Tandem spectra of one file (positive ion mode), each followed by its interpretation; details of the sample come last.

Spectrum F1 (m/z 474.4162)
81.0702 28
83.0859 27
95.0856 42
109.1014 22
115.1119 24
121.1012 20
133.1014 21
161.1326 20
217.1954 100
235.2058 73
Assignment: Ranked ion formulas (unconfirmed): C27H56NO5+ 0.77. If right, neutral C27H52O5, [M+NH4]+. Under C27H56NO5+: main product ions: 235.2058 C16H27O+, 217.1954 C16H25+, 161.1326 C12H17+, 133.1014 C10H13+, 121.1012 C9H13+, 115.1119 C7H15O+, 109.1014 C8H13+, 95.0856 C7H11+, 83.0859 C6H11+, 81.0702 C6H9+. It comes off at 12.6 min.

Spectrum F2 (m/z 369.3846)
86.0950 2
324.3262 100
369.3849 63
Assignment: Likely Stearamidopropyl dimethylamine, CCCCCCCCCCCCCCCCCC(=O)NCCCN(C)C or a close isomer (C23H48N2O, [M+H]+). Class: Fatty Acyls. It comes off at 12.8 min.
Assigned peaks: 369.3849: precursor; 324.3262: C21H42NO+ (C2H7N lost)
Ranked candidates for C23H48N2O [M+H]+: 0.74 Stearamidopropyl dimethylamine, CCCCCCCCCCCCCCCCCC(=O)NCCCN(C)C; 0.26 not listed

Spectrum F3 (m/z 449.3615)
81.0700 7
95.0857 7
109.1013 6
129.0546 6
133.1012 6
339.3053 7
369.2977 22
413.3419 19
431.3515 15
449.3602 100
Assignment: Composition C28H49O4+; not identified further. It comes off at 13.0 min.
Assigned peaks: 449.3602: precursor; 431.3515: C28H47O3+ (H2O lost); 413.3419: C28H45O2+ (2 H2O lost); 339.3053: C25H39+; 133.1012: C10H13+; 129.0546: C6H9O3+; 109.1013: C8H13+; 95.0857: C7H11+; 81.0700: C6H9+

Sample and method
Source given for the study: environmental samples
MS platform: Q Exactive
Preparation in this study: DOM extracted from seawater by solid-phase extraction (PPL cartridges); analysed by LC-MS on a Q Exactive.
Extract: solid-phase extraction (PPL)
Method: Q Exactive LC-MS
Setting: coral reef
Material: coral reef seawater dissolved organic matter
Study: DOM - Curacao Coral Reef
Tags: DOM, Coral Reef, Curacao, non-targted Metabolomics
